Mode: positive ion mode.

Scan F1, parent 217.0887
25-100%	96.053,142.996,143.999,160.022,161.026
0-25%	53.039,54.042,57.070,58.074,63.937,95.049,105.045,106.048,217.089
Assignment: Likely magnesium adduct ion: MgC4H16N3O4Na+. (p = 0.55). RT 5 s. Collision energy 30.

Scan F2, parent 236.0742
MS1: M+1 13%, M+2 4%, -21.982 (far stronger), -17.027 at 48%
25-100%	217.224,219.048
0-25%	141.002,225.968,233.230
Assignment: Best ion formula, uncertain: C12H14NO2S+. (p = 0.83). RT 11 s. Collision energy 30.
Annotated peaks: 219.048 C12H11O2S+ (loss of NH3); 141.002 C6H5O2S+ (loss of C6H9N)

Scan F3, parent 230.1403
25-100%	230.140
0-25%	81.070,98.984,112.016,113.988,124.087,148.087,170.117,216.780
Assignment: Best ion formula, uncertain: C12H16N5+. A better scan would help confirm this. RT 6 s. Collision energy 30.

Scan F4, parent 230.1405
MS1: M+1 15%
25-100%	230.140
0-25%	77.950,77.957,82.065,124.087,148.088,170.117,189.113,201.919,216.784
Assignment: Composition C12H16N5+; not identified further. A better scan would help confirm this. RT 12 s. Collision energy 30.

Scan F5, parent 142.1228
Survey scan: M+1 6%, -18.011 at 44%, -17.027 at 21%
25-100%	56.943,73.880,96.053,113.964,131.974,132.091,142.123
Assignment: Composition C8H16NO+; not identified further. A better scan would help confirm this. Much of the strong signal is not assigned to this ion. RT 11 s. Collision energy 30.

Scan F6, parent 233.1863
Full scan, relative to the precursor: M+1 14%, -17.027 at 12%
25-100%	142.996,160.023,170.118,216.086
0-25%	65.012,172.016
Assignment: Best ion formula, uncertain: C11H25N2O3+. Much of the strong signal is not assigned to this ion. RT 12 s. Collision energy 30.

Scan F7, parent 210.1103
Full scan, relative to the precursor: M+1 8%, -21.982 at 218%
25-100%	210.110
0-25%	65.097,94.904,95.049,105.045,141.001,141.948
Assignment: Composition C9H17NNaO3+; not identified further. This ion alone may not settle the call. RT 11 s. Collision energy 30.

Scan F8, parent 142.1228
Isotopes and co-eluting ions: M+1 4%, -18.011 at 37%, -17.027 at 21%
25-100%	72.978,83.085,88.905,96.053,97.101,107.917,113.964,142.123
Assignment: Composition C8H16NO+; not identified further. A better scan would help confirm this. Much of the strong signal is not assigned to this ion. RT 18 s. Collision energy 30.

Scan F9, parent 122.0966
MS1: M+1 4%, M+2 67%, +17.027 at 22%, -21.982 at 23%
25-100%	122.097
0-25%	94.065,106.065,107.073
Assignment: Likely formula C8H11N ([M+H]+, ion C8H12N+). Likely class: Pyridines and derivatives. (p = 0.86). RT 14 s. Collision energy 30.
Annotated peaks: 122.097 C8H12N+ precursor; 107.073 C7H9N+•; 106.065 C7H8N+ (loss of CH4); 94.065 C6H8N+ (loss of C2H4)
Structure candidates for C8H11N [M+H]+, most likely first: 2,4,6-Trimethylpyridine, Cc1cc(C)nc(C)c1 20%; 5-Ethyl-2-methylpyridine, CCc1ccc(C)nc1 4%; 2,3,6-trimethylpyridine, Cc1ccc(C)c(C)n1 3%; not listed 73%

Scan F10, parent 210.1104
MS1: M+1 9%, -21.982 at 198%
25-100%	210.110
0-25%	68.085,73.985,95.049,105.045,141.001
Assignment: Composition C9H17NNaO3+; not identified further. This ion alone may not settle the call. RT 7 s. Collision energy 30.

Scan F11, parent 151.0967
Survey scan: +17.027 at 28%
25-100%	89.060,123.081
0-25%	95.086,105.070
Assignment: Tentatively Triethylene glycol, OCCOCCOCCO (C6H14O4, [M+H]+). Likely class: Organooxygen compounds. (p = 0.67). RT 10 s. Collision energy 30.
Annotated peaks: 89.060 C4H9O2+ (loss of C2H6O2)
Structure candidates for C6H14O4 [M+H]+, most likely first: Triethylene glycol, OCCOCCOCCO 67%; not listed 33%

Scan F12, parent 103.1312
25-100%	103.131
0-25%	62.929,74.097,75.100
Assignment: Composition C6H16N+; not identified further. The selected precursor is its M+1 isotope peak. RT 16 s. Collision energy 30.

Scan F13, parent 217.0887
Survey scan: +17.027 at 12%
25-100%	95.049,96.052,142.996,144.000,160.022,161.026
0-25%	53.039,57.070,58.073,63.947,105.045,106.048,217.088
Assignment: Likely magnesium adduct ion: MgC4H16N3O4Na+. (p = 0.55). RT 15 s. Collision energy 30.

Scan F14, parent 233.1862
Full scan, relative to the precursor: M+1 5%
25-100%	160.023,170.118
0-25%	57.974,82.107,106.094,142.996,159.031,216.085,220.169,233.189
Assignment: Best ion formula, uncertain: C11H25N2O3+. Much of the strong signal is not assigned to this ion. RT 9 s. Collision energy 30.

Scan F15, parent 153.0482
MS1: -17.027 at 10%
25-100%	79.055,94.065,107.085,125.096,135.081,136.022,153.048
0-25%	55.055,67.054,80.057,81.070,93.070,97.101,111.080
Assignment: Tentatively 1-Phenyl-2-thiourea, NC(=S)Nc1ccccc1 (C7H8N2S, [M+H]+). Likely class: Benzene and substituted derivatives. (p = 0.69). RT 17 s. Collision energy 30.
Annotated peaks: 153.048 C7H9N2S+ precursor; 136.022 C7H6NS+ (loss of NH3); 94.065 C6H8N+ (loss of CHNS); 93.070 C7H9+ (loss of N2S); 81.070 C6H9+ (loss of CN2S); 79.055 C6H7+ (loss of CH2N2S); 67.054 C5H7+ (loss of C2H2N2S); 55.055 C4H7+ (loss of C3H2N2S)
Structure candidates for C7H8N2S [M+H]+, most likely first: 1-Phenyl-2-thiourea, NC(=S)Nc1ccccc1 69%; not listed 31%

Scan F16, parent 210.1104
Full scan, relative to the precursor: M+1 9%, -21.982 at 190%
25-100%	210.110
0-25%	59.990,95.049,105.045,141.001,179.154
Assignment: Composition C9H17NNaO3+; not identified further. This ion alone may not settle the call. RT 14 s. Collision energy 30.

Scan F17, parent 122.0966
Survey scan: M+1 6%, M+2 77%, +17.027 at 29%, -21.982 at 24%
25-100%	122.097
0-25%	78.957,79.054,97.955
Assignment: Composition C8H12N+; not identified further. RT 17 s. Collision energy 30.

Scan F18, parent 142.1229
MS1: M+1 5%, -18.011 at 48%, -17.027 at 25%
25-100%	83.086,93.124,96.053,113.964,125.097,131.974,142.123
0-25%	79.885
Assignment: Composition C8H16NO+; not identified further. May be an in-source fragment. Much of the strong signal is not assigned to this ion. RT 14 s. Collision energy 30.

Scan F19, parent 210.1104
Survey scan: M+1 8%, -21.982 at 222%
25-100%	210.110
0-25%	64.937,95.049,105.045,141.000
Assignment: Composition C9H17NNaO3+; not identified further. This ion alone may not settle the call. RT 17 s. Collision energy 30.

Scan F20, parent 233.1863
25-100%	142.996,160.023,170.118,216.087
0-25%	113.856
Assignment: Best ion formula, uncertain: C11H25N2O3+. Much of the strong signal is not assigned to this ion. RT 5 s. Collision energy 30.

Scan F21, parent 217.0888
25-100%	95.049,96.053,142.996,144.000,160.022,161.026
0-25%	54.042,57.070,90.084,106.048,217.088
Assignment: Likely magnesium adduct ion: MgC4H16N3O4Na+. (p = 0.55). RT 11 s. Collision energy 30.

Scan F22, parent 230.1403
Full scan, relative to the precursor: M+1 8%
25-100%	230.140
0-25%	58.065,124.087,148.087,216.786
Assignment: Composition C12H16N5+; not identified further. A better scan would help confirm this. (p = 0.92). RT 16 s. Collision energy 30.
Annotated peaks: 230.140 C12H16N5+ precursor; 148.087 C8H10N3+ (loss of C4H6N2); 124.087 C6H10N3+; 58.065 C3H8N+

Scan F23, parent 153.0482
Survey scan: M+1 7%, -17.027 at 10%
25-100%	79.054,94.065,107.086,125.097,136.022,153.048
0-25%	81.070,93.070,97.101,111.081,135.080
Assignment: Tentatively 1-Phenyl-2-thiourea, NC(=S)Nc1ccccc1 (C7H8N2S, [M+H]+). Likely class: Benzene and substituted derivatives. (p = 0.69). RT 13 s. Collision energy 30.
Annotated peaks: 153.048 C7H9N2S+ precursor; 136.022 C7H6NS+ (loss of NH3); 94.065 C6H8N+ (loss of CHNS); 93.070 C7H9+ (loss of N2S); 81.070 C6H9+ (loss of CN2S); 79.054 C6H7+ (loss of CH2N2S)
Structure candidates for C7H8N2S [M+H]+, most likely first: 1-Phenyl-2-thiourea, NC(=S)Nc1ccccc1 69%; not listed 31%

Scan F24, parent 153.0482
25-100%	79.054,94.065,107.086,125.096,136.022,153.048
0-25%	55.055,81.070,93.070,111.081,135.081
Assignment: Tentatively 1-Phenyl-2-thiourea, NC(=S)Nc1ccccc1 (C7H8N2S, [M+H]+). Likely class: Benzene and substituted derivatives. (p = 0.69). RT 9 s. Collision energy 30.
Annotated peaks: 153.048 C7H9N2S+ precursor; 136.022 C7H6NS+ (loss of NH3); 94.065 C6H8N+ (loss of CHNS); 93.070 C7H9+ (loss of N2S); 81.070 C6H9+ (loss of CN2S); 79.054 C6H7+ (loss of CH2N2S); 55.055 C4H7+ (loss of C3H2N2S)
Structure candidates for C7H8N2S [M+H]+, most likely first: 1-Phenyl-2-thiourea, NC(=S)Nc1ccccc1 69%; not listed 31%

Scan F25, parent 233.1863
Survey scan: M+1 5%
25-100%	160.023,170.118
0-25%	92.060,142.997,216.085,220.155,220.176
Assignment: Best ion formula, uncertain: C11H25N2O3+. Much of the strong signal is not assigned to this ion. RT 15 s. Collision energy 30.

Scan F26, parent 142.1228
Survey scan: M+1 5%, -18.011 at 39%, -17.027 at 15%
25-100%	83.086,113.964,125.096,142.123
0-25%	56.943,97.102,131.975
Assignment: Composition C8H16NO+; not identified further. May be an in-source fragment. Much of the strong signal is not assigned to this ion. RT 8 s. Collision energy 30.

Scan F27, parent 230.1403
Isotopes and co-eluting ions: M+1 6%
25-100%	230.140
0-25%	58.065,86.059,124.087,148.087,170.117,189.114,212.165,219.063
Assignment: Best ion formula, uncertain: C12H16N5+. A better scan would help confirm this. (p = 0.82). RT 9 s. Collision energy 30.
Annotated peaks: 230.140 C12H16N5+ precursor; 189.114 C10H13N4+ (loss of C2H3N); 148.087 C8H10N3+ (loss of C4H6N2); 124.087 C6H10N3+; 58.065 C3H8N+

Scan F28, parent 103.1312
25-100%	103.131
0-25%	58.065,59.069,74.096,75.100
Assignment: Composition C6H16N+; not identified further. The selected precursor is its M+1 isotope peak. RT 9 s. Collision energy 30.

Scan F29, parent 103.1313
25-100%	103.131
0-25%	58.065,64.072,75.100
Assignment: Best ion formula, uncertain: C6H16N+. The selected precursor is its M+1 isotope peak. RT 12 s. Collision energy 30.

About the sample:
Species: Arabidopsis thaliana
Mass spectrometer: Thermo Q Exactive HF hybrid Orbitrap
Sample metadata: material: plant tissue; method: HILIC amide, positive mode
Title: Arabidopsis Nit1 knockout metabolomics
